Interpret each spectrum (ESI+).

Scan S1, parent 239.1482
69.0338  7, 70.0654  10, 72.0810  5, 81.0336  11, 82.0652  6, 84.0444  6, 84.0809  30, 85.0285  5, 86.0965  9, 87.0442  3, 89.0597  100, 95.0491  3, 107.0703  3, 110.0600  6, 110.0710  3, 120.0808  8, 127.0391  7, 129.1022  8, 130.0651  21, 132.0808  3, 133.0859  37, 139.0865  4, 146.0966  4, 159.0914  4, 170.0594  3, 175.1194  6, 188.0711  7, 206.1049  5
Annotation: Small ions: 133.0859 C6H13O3+, 129.1022 C6H13N2O+, 89.0597 C4H9O2+, 86.0965 C5H12N+, 84.0809 C5H10N+, 84.0444 C4H6NO+, 82.0652 C5H8N+, 81.0336 C5H5O+, 72.0810 C4H10N+, 70.0654 C4H8N+, 69.0338 C4H5O+. Possible markers: 133.0859 (polyethylene glycol unit), 89.0597 (polyethylene glycol unit), 84.0809 (lysine or pipecolate immonium). RT = 76 s

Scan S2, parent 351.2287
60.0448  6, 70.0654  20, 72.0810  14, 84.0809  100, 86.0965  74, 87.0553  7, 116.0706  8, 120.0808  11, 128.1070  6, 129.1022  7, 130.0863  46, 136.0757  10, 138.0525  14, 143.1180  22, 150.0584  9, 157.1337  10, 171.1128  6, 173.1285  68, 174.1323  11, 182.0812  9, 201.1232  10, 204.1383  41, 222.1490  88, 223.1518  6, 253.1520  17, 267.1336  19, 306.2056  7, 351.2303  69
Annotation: Small ions: 173.1285 C8H17N2O2+, 171.1128 C8H15N2O2+, 157.1337 C8H17N2O+, 143.1180 C7H15N2O+, 136.0757 C8H10NO+, 130.0863 C6H12NO2+, 129.1022 C6H13N2O+, 128.1070 C7H14NO+, 120.0808 C8H10N+, 116.0706 C5H10NO2+, 87.0553 C3H7N2O+, 86.0965 C5H12N+, 84.0809 C5H10N+, 72.0810 C4H10N+, 70.0654 C4H8N+, 60.0448 C2H6NO+. Possible markers: 86.0965 (leucine or isoleucine immonium), 84.0809 (lysine or pipecolate immonium), 70.0654 (proline immonium). Tentative formulas, best first: C19H31N2O4+ (86% of fragment height). RT = 76 s

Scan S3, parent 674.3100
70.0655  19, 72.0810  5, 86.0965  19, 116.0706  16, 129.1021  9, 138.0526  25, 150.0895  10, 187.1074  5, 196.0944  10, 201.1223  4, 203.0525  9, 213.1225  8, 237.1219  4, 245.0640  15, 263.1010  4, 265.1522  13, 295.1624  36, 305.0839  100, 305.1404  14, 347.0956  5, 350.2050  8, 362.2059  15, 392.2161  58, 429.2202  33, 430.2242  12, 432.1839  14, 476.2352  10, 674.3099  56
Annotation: Small ions: 129.1021 C6H13N2O+, 116.0706 C5H10NO2+, 86.0965 C5H12N+, 72.0810 C4H10N+, 70.0655 C4H8N+. Possible markers: 86.0965 (leucine or isoleucine immonium), 70.0655 (proline immonium). RT = 76 s

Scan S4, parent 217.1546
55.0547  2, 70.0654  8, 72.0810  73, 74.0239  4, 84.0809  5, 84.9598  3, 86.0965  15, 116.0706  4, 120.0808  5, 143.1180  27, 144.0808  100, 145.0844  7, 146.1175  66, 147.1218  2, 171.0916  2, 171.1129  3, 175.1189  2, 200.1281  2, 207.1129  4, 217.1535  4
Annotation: Ion C10H21N2O3+, likely [M+H]+ of C10H20N2O3; structure open. Class: Carboxylic acids and derivatives. Estimated probability 0.94. RT = 77 s.
Peak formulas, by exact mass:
  70.0654: C4H8N+
  72.0810: C4H10N+
  74.0239: C2H4NO2+
  84.0809: C5H10N+
  86.0965: C5H12N+
  120.0808: C8H10N+
  143.1180: C7H15N2O+
  146.1175: C7H16NO2+
  217.1535: C10H21N2O3+ (precursor)

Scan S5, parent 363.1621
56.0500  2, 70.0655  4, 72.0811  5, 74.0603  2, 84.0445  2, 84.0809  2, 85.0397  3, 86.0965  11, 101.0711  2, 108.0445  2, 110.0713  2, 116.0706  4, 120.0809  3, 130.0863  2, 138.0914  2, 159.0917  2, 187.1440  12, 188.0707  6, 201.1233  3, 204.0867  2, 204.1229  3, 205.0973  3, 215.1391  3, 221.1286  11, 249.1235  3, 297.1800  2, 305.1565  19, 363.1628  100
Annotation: Small ions: 159.0917 C10H11N2+, 138.0914 C8H12NO+, 130.0863 C6H12NO2+, 120.0809 C8H10N+, 116.0706 C5H10NO2+, 110.0713 C5H8N3+, 108.0445 C6H6NO+, 101.0711 C4H9N2O+, 86.0965 C5H12N+, 85.0397 C3H5N2O+, 84.0809 C5H10N+, 84.0445 C4H6NO+, 74.0603 C3H8NO+, 72.0811 C4H10N+, 70.0655 C4H8N+, 56.0500 C3H6N+. Possible markers: 86.0965 (leucine or isoleucine immonium), 70.0655 (proline immonium). RT = 78 s

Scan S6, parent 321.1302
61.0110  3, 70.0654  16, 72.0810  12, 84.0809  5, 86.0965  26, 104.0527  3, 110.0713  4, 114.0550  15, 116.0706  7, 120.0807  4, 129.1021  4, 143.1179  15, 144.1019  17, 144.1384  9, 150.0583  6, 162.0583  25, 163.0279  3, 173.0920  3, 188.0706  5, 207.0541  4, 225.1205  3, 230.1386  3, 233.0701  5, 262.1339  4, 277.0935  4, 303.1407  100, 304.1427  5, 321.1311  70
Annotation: Small ions: 144.1019 C7H14NO2+, 143.1179 C7H15N2O+, 116.0706 C5H10NO2+, 114.0550 C5H8NO2+, 86.0965 C5H12N+, 84.0809 C5H10N+, 72.0810 C4H10N+, 70.0654 C4H8N+. Possible markers: 86.0965 (leucine or isoleucine immonium), 70.0654 (proline immonium). RT = 78 s

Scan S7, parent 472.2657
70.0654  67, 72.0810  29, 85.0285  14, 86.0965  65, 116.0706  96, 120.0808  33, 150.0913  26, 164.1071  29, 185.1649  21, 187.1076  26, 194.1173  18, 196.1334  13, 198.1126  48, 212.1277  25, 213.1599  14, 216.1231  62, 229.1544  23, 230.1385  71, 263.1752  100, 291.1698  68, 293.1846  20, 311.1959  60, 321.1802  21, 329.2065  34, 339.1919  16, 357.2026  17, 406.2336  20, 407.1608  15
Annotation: Ion formula probably C22H38N3O8+. This ion alone may not settle the call. Estimated probability 0.86. RT = 78 s.
Peak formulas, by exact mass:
  70.0654: C4H8N+
  72.0810: C4H10N+
  85.0285: C4H5O2+
  86.0965: C5H12N+
  116.0706: C5H10NO2+
  120.0808: C8H10N+
  150.0913: C9H12NO+
  164.1071: C10H14NO+
  185.1649: C10H21N2O+
  187.1076: C8H15N2O3+
  194.1173: C11H16NO2+
  196.1334: C11H18NO2+
  198.1126: C10H16NO3+
  212.1277: C11H18NO3+
  213.1599: C11H21N2O2+
  216.1231: C10H18NO4+
  229.1544: C11H21N2O3+
  230.1385: C11H20NO4+
  263.1752: C15H23N2O2+
  291.1698: C16H23N2O3+
  293.1846: C16H25N2O3+
  311.1959: C16H27N2O4+
  321.1802: C17H25N2O4+
  329.2065: C16H29N2O5+
  339.1919: C17H27N2O5+
  357.2026: C17H29N2O6+
  406.2336: C21H32N3O5+

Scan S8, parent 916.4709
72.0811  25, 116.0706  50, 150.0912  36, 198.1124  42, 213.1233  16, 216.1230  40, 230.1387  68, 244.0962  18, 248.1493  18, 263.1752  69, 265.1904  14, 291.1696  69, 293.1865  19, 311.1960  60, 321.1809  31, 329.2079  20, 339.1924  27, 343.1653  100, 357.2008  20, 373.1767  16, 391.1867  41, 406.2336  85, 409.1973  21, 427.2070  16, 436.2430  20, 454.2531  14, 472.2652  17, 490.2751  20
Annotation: Small ions: 150.0912 C9H12NO+, 116.0706 C5H10NO2+, 72.0811 C4H10N+. RT = 79 s

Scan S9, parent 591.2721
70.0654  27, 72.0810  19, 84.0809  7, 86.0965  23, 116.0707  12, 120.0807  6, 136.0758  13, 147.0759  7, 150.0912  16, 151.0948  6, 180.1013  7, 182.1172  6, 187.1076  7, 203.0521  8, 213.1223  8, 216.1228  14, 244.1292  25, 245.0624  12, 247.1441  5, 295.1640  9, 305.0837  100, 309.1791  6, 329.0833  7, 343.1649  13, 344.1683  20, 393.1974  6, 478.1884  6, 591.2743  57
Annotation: Small ions: 147.0759 C5H11N2O3+, 136.0758 C8H10NO+, 120.0807 C8H10N+, 116.0707 C5H10NO2+, 86.0965 C5H12N+, 84.0809 C5H10N+, 72.0810 C4H10N+, 70.0654 C4H8N+. Possible markers: 86.0965 (leucine or isoleucine immonium), 70.0654 (proline immonium). RT = 79 s

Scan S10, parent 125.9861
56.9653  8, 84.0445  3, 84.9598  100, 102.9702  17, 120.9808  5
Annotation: Probably not a sample metabolite as such: calcium adduct ion, CaC3H4NO2+. Estimated probability 0.65. RT = 79 s

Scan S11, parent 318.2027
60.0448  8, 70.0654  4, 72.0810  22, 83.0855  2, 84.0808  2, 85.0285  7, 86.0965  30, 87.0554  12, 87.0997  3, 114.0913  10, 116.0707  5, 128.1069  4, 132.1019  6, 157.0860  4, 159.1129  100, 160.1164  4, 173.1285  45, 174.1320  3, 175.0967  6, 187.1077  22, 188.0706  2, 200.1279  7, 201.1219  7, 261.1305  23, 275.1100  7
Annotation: Tentatively Ser-Val-Leu, CC(C)CC(NC(=O)C(NC(=O)C(N)CO)C(C)C)C(=O)O or a related isomer (C14H27N3O5, [M+H]+). Class: Carboxylic acids and derivatives. Estimated probability 0.51. RT = 79 s.
Peak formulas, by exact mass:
  60.0448: C2H6NO+
  72.0810: C4H10N+
  85.0285: C4H5O2+
  86.0965: C5H12N+
  87.0554: C3H7N2O+
  114.0913: C6H12NO+
  116.0707: C5H10NO2+
  132.1019: C6H14NO2+
  159.1129: C7H15N2O2+
  173.1285: C8H17N2O2+
  175.0967: C8H15O4+
  187.1077: C8H15N2O3+
  200.1279: C10H18NO3+
Chance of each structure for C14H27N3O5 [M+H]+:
  Ser-Val-Ile, CCC(C)C(NC(=O)C(NC(=O)C(N)CO)C(C)C)C(=O)O: 0.20
  Ser-Val-Leu, CC(C)CC(NC(=O)C(NC(=O)C(N)CO)C(C)C)C(=O)O: 0.15
  Ser-Leu-Val, CC(C)CC(NC(=O)C(N)CO)C(=O)NC(C(=O)O)C(C)C: 0.07
  other: 0.58

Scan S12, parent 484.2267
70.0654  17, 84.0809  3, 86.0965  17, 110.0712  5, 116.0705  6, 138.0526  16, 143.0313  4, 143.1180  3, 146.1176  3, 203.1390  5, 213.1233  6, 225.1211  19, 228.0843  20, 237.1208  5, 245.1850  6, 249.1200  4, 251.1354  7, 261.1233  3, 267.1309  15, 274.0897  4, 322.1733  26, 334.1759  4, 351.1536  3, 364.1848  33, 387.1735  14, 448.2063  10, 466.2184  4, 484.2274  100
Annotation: Ion C20H35N3NaO9+, likely [M+Na]+ of C20H35N3O9; structure open. Estimated probability 0.82. RT = 80 s.
Peak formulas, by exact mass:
  70.0654: C4H8N+
  84.0809: C5H10N+
  86.0965: C5H12N+
  110.0712: C5H8N3+
  116.0705: C5H10NO2+
  138.0526: C5H9NNaO2+
  143.0313: C4H8NaO4+
  143.1180: C7H15N2O+
  146.1176: C7H16NO2+
  203.1390: C9H19N2O3+
  213.1233: C10H17N2O3+
  225.1211: C9H18N2NaO3+
  228.0843: C8H15NNaO5+
  237.1208: C10H18N2NaO3+
  245.1850: C12H25N2O3+
  249.1200: C11H18N2NaO3+
  251.1354: C11H20N2NaO3+
  261.1233: C14H17N2O3+
  267.1309: C11H20N2NaO4+
  274.0897: C9H17NNaO7+
  322.1733: C14H25N3NaO4+
  334.1759: C17H24N3O4+
  364.1848: C16H27N3NaO5+
  387.1735: C15H28N2NaO8+
  484.2274: C20H35N3NaO9+ (precursor)
Chance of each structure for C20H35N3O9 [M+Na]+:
  CC(C)CC(NC(=O)C(C)NCC(=O)C(O)C(O)C(O)CO)C(=O)N1CCCC1C(=O)O (in silico): 0.11
  other: 0.89

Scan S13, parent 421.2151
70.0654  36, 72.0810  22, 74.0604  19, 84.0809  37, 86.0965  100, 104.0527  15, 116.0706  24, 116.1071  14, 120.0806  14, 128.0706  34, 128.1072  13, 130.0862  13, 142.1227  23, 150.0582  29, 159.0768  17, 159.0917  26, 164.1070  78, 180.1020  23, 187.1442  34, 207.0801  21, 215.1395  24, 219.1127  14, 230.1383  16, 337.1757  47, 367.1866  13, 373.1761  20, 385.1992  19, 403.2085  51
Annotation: Ion formula probably C18H33N2O9+. This scan alone may not settle the call. Estimated probability 0.70. RT = 81 s.
Peak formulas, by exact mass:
  70.0654: C4H8N+
  72.0810: C4H10N+
  74.0604: C3H8NO+
  84.0809: C5H10N+
  86.0965: C5H12N+
  116.0706: C5H10NO2+
  116.1071: C6H14NO+
  120.0806: C8H10N+
  128.0706: C6H10NO2+
  128.1072: C7H14NO+
  130.0862: C6H12NO2+
  142.1227: C8H16NO+
  159.0768: C6H11N2O3+
  159.0917: C10H11N2+
  164.1070: C10H14NO+
  180.1020: C10H14NO2+
  187.1442: C9H19N2O2+
  207.0801: C15H11O+
  215.1395: C10H19N2O3+
  219.1127: C12H15N2O2+
  230.1383: C11H20NO4+
  337.1757: C17H25N2O5+
  367.1866: C18H27N2O6+
  403.2085: C18H31N2O8+

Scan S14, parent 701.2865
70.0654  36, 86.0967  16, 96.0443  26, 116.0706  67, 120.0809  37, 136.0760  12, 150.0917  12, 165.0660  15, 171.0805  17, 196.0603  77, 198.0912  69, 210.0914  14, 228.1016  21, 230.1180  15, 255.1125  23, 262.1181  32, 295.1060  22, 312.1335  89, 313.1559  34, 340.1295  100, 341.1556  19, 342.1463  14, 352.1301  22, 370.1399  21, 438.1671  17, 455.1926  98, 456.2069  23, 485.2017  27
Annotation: Small ions: 150.0917 C9H12NO+, 136.0760 C8H10NO+, 120.0809 C8H10N+, 116.0706 C5H10NO2+, 96.0443 C5H6NO+, 86.0967 C5H12N+, 70.0654 C4H8N+. Possible markers: 120.0809 (phenylalanine immonium), 86.0967 (leucine or isoleucine immonium), 70.0654 (proline immonium). RT = 81 s

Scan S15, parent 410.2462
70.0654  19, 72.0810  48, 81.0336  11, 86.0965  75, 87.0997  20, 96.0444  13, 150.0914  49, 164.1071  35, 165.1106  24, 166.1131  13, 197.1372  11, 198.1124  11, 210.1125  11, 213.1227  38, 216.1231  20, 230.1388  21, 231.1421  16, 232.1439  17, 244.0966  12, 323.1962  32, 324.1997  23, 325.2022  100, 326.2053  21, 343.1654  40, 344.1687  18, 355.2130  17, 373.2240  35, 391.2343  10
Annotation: Small ions: 164.1071 C10H14NO+, 150.0914 C9H12NO+, 96.0444 C5H6NO+, 86.0965 C5H12N+, 81.0336 C5H5O+, 72.0810 C4H10N+, 70.0654 C4H8N+. Possible markers: 86.0965 (leucine or isoleucine immonium), 70.0654 (proline immonium). RT = 81 s

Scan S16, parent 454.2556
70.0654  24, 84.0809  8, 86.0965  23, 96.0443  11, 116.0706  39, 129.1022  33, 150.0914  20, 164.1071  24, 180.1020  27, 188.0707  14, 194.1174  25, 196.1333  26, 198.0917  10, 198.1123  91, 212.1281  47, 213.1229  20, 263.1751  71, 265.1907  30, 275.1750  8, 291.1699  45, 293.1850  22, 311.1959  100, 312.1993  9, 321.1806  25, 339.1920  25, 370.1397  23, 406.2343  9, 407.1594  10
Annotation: Small ions: 164.1071 C10H14NO+, 150.0914 C9H12NO+, 129.1022 C6H13N2O+, 116.0706 C5H10NO2+, 96.0443 C5H6NO+, 86.0965 C5H12N+, 84.0809 C5H10N+, 70.0654 C4H8N+. Possible markers: 86.0965 (leucine or isoleucine immonium), 70.0654 (proline immonium). RT = 82 s

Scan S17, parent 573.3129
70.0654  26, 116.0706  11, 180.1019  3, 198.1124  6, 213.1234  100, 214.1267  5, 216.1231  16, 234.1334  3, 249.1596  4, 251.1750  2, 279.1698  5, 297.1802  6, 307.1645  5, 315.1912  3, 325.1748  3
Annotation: Ion formula probably C26H45N4O10+. Estimated probability 0.88. RT = 82 s.
Peak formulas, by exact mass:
  70.0654: C4H8N+
  116.0706: C5H10NO2+
  198.1124: C10H16NO3+
  213.1234: C10H17N2O3+
  216.1231: C10H18NO4+
  279.1698: C15H23N2O3+
  297.1802: C15H25N2O4+
  307.1645: C16H23N2O4+

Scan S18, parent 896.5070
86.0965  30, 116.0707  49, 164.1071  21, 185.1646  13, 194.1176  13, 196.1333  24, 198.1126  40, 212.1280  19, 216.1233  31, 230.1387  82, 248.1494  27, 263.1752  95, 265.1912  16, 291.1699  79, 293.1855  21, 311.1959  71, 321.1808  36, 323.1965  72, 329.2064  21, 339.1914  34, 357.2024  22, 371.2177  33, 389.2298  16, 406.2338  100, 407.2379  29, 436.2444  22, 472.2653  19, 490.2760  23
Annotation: Small ions: 164.1071 C10H14NO+, 116.0707 C5H10NO2+, 86.0965 C5H12N+. Possible markers: 86.0965 (leucine or isoleucine immonium). RT = 83 s

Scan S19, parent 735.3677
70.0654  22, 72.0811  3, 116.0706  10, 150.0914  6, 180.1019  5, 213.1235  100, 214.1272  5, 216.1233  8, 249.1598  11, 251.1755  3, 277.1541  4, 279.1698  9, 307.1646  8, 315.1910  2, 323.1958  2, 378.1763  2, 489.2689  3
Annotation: Small ions: 150.0914 C9H12NO+, 116.0706 C5H10NO2+, 70.0654 C4H8N+. Possible markers: 70.0654 (proline immonium). RT = 83 s

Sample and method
Sample origin: Homo sapiens
Instrument: Q Exactive
Study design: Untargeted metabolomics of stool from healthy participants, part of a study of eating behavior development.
Clinical group: healthy
Method: C18 RP-UHPLC, Q Exactive, positive mode
Material: stool
Extract: ethanol-water (9:1)
Title: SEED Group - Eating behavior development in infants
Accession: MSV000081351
